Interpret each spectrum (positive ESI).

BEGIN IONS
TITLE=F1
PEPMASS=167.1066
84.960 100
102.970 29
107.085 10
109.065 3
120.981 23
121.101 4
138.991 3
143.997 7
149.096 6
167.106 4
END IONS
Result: Best ion formula, uncertain: C10H15O2+. Possibly formed in the source. Some main peaks are unassigned, so the spectrum may be mixed. Elutes at 131 s.

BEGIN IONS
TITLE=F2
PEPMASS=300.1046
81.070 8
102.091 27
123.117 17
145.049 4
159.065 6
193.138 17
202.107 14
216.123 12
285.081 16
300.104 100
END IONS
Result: Best ion formula, uncertain: C11H19NNaO7+. This ion alone may not settle the call. Elutes at 132 s.
Peak formulas, by exact mass: m/z 300.104 precursor; m/z 216.123 C10H18NO4+ (loss of CHNaO3); m/z 202.107 C9H16NO4+ (loss of C2H3NaO3); m/z 159.065 C7H11O4+; m/z 145.049 C6H9O4+; m/z 123.117 C9H15+; m/z 102.091 C5H12NO+; m/z 81.070 C6H9+

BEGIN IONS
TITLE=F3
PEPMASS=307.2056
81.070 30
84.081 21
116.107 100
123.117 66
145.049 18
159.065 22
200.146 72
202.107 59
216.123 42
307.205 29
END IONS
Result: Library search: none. No confident formula. By mass alone: 123.117 C9H15+, 116.107 C6H14NO+, 84.081 C5H10N+, 81.070 C6H9+. Often a marker: 84.081 (lysine or pipecolate immonium); isomers are possible. Elutes at 133 s.

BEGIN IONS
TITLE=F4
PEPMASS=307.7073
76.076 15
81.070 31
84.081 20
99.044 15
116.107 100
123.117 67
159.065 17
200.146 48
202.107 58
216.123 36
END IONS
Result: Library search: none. No confident formula. By mass alone: 99.044 C5H7O2+, 84.081 C5H10N+, 81.070 C6H9+, 76.076 C3H10NO+. Often a marker: 84.081 (lysine or pipecolate immonium); isomers are possible. Elutes at 134 s.

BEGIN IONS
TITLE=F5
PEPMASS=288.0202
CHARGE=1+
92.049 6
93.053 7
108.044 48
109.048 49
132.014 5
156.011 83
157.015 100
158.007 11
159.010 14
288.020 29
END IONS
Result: Likely Cc1onc(NS(=O)(=O)c2ccc(N)cc2)c1Cl (C10H10ClN3O3S, [M+H]+). Elutes at 135 s.
Peak formulas, by exact mass: m/z 288.020 precursor; m/z 159.010 C6H7O3S+; m/z 156.011 C6H6NO2S+; m/z 108.044 C6H6NO+; m/z 92.049 C6H6N+
Ranked candidates for C10H10ClN3O3S [M+H]+: 0.73 Cc1onc(NS(=O)(=O)c2ccc(N)cc2)c1Cl; 0.27 none of these

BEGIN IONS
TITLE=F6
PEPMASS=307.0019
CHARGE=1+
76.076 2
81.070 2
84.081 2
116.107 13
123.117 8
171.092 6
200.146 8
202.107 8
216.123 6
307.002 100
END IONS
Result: Ion formula C10H9ClN4NaO2S+; adduct and structure open. This ion alone may not settle the call. Elutes at 141 s.

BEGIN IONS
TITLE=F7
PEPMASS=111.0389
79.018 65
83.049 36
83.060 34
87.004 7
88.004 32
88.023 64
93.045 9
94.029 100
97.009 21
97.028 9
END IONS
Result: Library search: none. No confident formula. Elutes at 144 s.

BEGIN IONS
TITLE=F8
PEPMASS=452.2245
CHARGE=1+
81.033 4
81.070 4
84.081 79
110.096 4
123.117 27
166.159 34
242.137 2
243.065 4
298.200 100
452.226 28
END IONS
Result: [M+Na]+ of C21H35NO8; best candidate, uncertain: COC(=O)CCC(=O)OCCN1C(C)(C)CC(OC(=O)CCC(=O)OC)CC1(C)C. Elutes at 146 s.
Peak formulas, by exact mass: m/z 452.226 precursor; m/z 298.200 C16H28NO4+; m/z 243.065 C14H11O4+; m/z 166.159 C11H20N+; m/z 123.117 C9H15+; m/z 110.096 C7H12N+; m/z 84.081 C5H10N+; m/z 81.070 C6H9+; m/z 81.033 C5H5O+
Ranked candidates for C21H35NO8 [M+Na]+: 0.52 COC(=O)CCC(=O)OCCN1C(C)(C)CC(OC(=O)CCC(=O)OC)CC1(C)C; 0.48 none of these

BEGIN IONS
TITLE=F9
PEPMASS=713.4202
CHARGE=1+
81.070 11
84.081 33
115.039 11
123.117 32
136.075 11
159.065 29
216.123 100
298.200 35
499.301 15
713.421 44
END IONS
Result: Best ion formula, uncertain: C36H61N2O12+. Elutes at 147 s.
Peak formulas, by exact mass: m/z 713.421 precursor; m/z 499.301 C25H43N2O8+; m/z 298.200 C16H28NO4+; m/z 216.123 C10H18NO4+; m/z 159.065 C7H11O4+; m/z 136.075 C8H10NO+; m/z 123.117 C9H15+; m/z 115.039 C5H7O3+; m/z 84.081 C5H10N+; m/z 81.070 C6H9+

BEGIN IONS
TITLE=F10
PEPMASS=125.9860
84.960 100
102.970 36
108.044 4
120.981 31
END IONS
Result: Likely calcium adduct ion: CaC3H4NO2+. Elutes at 148 s.

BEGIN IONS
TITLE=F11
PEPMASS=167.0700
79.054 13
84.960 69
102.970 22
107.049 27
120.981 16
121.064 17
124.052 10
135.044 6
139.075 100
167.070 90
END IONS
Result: C9H11O3+; most likely C9H10O3 as [M+H]+. No structure assigned. Elutes at 148 s.
Peak formulas, by exact mass: m/z 167.070 precursor; m/z 139.075 C8H11O2+ (loss of CO); m/z 135.044 C8H7O2+ (loss of CH4O); m/z 124.052 C7H8O2+•; m/z 121.064 C8H9O+ (loss of CH2O2); m/z 107.049 C7H7O+ (loss of C2H4O2); m/z 79.054 C6H7+ (loss of C3H4O3)

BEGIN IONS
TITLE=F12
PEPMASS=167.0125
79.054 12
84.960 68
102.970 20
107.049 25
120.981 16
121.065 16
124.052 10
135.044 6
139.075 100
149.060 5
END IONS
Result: Likely calcium adduct ion: CaC5H7N2O2+. This scan alone may not settle the call. Elutes at 150 s.

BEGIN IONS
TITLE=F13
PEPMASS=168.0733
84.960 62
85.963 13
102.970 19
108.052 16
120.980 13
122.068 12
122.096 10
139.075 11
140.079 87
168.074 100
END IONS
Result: Ion formula C9H11O3+; adduct and structure open. The selected precursor is its M+1 isotope peak. Elutes at 151 s.

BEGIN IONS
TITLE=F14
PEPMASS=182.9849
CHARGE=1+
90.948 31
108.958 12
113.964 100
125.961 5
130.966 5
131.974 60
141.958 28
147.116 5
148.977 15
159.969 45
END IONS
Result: Likely iron adduct ion: FeC5H7N2O2+. This scan alone may not settle the call. Elutes at 151 s.

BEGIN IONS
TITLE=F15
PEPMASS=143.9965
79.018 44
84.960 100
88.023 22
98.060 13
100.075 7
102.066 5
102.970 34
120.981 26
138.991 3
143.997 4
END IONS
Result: Likely calcium adduct ion: CaC3H6NO3+. Elutes at 159 s.

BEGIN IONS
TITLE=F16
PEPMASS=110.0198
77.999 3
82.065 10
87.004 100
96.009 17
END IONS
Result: Likely magnesium adduct ion: MgC2H4N3O+. Elutes at 159 s.

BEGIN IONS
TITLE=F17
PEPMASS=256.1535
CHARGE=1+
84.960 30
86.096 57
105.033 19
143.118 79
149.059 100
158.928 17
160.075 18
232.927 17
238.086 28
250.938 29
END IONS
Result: Best ion formula, uncertain: C13H22NO4+. This scan alone may not settle the call. Elutes at 162 s.

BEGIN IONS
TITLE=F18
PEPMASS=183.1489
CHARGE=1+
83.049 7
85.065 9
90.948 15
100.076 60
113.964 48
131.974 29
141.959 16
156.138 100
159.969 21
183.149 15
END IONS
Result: C10H19N2O+; most likely C10H18N2O as [M+H]+. No structure assigned. This scan alone may not settle the call. Elutes at 164 s.
Peak formulas, by exact mass: m/z 183.149 precursor; m/z 156.138 C9H18NO+ (loss of HCN); m/z 100.076 C5H10NO+ (loss of C5H9N); m/z 85.065 C5H9O+ (loss of C5H10N2); m/z 83.049 C5H7O+

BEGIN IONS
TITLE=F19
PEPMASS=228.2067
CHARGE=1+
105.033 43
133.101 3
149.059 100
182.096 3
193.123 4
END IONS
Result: Best ion formula, uncertain: C12H26N3O+. This scan alone may not settle the call. Elutes at 165 s.

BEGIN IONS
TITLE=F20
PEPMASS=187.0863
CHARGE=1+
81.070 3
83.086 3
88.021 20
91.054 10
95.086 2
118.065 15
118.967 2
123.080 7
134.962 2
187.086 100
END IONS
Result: Best ion formula, uncertain: C11H11N2O+. Elutes at 165 s.

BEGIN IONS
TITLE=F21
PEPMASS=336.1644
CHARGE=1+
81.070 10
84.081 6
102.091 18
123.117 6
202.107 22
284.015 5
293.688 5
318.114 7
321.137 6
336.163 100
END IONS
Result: Ion formula C14H26NO8+; adduct and structure open. This scan alone may not settle the call. Elutes at 169 s.
Peak formulas, by exact mass: m/z 336.163 precursor; m/z 202.107 C9H16NO4+; m/z 123.117 C9H15+; m/z 81.070 C6H9+

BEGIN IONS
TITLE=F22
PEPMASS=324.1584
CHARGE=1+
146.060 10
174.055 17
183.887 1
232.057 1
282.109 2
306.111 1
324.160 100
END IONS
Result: Best ion formula, uncertain: C20H22NO3+. Elutes at 169 s.
Peak formulas, by exact mass: m/z 324.160 precursor; m/z 174.055 C10H8NO2+; m/z 146.060 C9H8NO+

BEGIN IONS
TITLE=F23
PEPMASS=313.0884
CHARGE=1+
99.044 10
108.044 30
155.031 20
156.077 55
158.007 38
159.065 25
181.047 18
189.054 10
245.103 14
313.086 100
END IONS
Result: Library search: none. Candidate ion formulas, none certain: C10H13N6O6+ (score 0.23, explains 66%). Losses from the precursor: C5H8O4 to 181.047. By mass alone: 159.065 C7H11O4+, 156.077 C6H10N3O2+, 108.044 C6H6NO+, 99.044 C5H7O2+. Elutes at 170 s.

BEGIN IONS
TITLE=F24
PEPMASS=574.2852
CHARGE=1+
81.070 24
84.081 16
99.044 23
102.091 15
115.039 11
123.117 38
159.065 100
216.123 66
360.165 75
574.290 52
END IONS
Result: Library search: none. Candidate ion formulas, none certain: C27H44NO12+ (score 0.86, explains 85%). Assuming C27H44NO12+: main product ions: 360.165 C16H26NO8+, 216.123 C10H18NO4+, 159.065 C7H11O4+, 123.117 C9H15+, 115.039 C5H7O3+, 99.044 C5H7O2+, 81.070 C6H9+. Elutes at 174 s.

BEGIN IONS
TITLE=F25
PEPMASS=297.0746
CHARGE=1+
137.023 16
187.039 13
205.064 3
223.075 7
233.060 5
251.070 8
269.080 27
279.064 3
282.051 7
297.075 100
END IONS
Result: Best ion formula, uncertain: C17H13O5+. Elutes at 177 s.
Peak formulas, by exact mass: m/z 297.075 precursor; m/z 282.051 C16H10O5+•; m/z 269.080 C16H13O4+ (loss of CO); m/z 251.070 C16H11O3+ (loss of CH2O2); m/z 233.060 C16H9O2+ (loss of CH2O2 + H2O); m/z 223.075 C15H11O2+ (loss of C2H2O3); m/z 205.064 C15H9O+ (loss of C2H4O4); m/z 187.039 C11H7O3+; m/z 137.023 C7H5O3+

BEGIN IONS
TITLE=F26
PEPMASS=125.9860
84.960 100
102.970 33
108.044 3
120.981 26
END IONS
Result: Likely calcium adduct ion: CaC3H4NO2+. Elutes at 177 s.

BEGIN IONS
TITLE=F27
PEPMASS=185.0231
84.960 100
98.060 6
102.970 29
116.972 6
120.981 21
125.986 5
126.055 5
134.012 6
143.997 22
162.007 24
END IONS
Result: Likely calcium adduct ion: CaC5H9N2O3+. Elutes at 181 s.

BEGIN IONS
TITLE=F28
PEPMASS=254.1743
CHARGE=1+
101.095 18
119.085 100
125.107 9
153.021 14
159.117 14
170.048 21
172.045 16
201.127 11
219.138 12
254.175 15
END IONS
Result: C14H24NO3+; most likely C14H20O3 as [M+NH4]+. No structure assigned. Elutes at 183 s.
Peak formulas, by exact mass: m/z 254.175 precursor; m/z 219.138 C14H19O2+ (loss of H2O + NH3); m/z 201.127 C14H17O+ (loss of 2 H2O + NH3); m/z 159.117 C12H15+ (loss of C2H9NO3); m/z 119.085 C9H11+

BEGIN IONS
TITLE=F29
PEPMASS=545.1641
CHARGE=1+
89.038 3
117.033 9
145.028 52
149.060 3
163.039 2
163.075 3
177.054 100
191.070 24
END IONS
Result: Tentatively 3,5-Diferuloylquinic acid, COc1cc(C=CC(=O)OC2CC(O)(C(=O)O)CC(OC(=O)C=Cc3ccc(O)c(OC)c3)C2O)ccc1O or a related isomer (C27H28O12, [M+H]+). Class: Organooxygen compounds. Elutes at 185 s.
Peak formulas, by exact mass: m/z 191.070 C11H11O3+; m/z 177.054 C10H9O3+; m/z 145.028 C9H5O2+; m/z 117.033 C8H5O+
Ranked candidates for C27H28O12 [M+H]+: 0.22 COc1ccc(C=CC(=O)OC2CC(O)(C(=O)O)CC(O)C2OC(=O)C=Cc2ccc(O)c(OC)c2)cc1O; 0.06 4,5-Diferuloylquinic acid, COc1cc(C=CC(=O)OC2CC(O)(C(=O)O)CC(O)C2OC(=O)C=Cc2ccc(O)c(OC)c2)ccc1O; 0.03 3,5-Diferuloylquinic acid, COc1cc(C=CC(=O)OC2CC(O)(C(=O)O)CC(OC(=O)C=Cc3ccc(O)c(OC)c3)C2O)ccc1O; 0.69 none of these

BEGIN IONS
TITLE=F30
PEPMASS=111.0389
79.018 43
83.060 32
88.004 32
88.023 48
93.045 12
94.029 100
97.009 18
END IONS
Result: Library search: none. No confident formula. Elutes at 186 s.

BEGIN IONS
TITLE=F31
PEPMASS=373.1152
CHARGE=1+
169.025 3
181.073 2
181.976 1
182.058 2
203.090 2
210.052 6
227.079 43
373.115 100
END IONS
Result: Tentatively O=C(C=Cc1ccc(O)cc1)NC(Cc1c[nH]c2ccccc12)C(=O)O or a related isomer (C20H18N2O4, [M+Na]+). Class: Carboxylic acids and derivatives. Elutes at 189 s.
Peak formulas, by exact mass: m/z 373.115 precursor; m/z 227.079 C11H12N2NaO2+; m/z 210.052 C11H9NNaO2+; m/z 181.073 C10H10N2Na+
Ranked candidates for C20H18N2O4 [M+Na]+: 0.18 O=C(C=Cc1ccc(O)cc1)NC(Cc1c[nH]c2ccccc12)C(=O)O; 0.09 O=C(C=Cc1ccccc1O)NC(Cc1c[nH]c2ccccc12)C(=O)O; 0.03 O=C(C=Cc1cccc(O)c1)NC(Cc1c[nH]c2ccccc12)C(=O)O (in silico); 0.70 none of these

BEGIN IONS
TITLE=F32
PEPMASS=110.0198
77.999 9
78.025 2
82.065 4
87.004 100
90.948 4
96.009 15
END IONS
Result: Likely magnesium adduct ion: MgC2H4N3O+. Elutes at 189 s.

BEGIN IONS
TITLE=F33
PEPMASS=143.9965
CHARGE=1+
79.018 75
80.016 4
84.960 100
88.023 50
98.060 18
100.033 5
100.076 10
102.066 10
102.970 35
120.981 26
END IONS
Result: Likely calcium adduct ion: CaC3H6NO3+. Elutes at 192 s.

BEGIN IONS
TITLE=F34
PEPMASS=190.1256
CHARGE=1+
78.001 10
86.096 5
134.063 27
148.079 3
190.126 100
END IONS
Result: C9H20NOS+; most likely C9H19NOS as [M+H]+. No structure assigned. Elutes at 193 s.
Peak formulas, by exact mass: m/z 190.126 precursor; m/z 148.079 C6H14NOS+ (loss of C3H6); m/z 134.063 C5H12NOS+ (loss of C4H8); m/z 86.096 C5H12N+; m/z 78.001 CH4NOS+

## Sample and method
Species: Homo sapiens
Acquired on: Q Exactive
Preparation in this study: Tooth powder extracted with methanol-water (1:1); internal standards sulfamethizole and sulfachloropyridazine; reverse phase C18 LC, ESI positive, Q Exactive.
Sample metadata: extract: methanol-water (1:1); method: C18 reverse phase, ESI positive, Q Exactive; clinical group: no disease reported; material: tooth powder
Data set: phase2 1000 teeth
Tags: Teeth, Stains
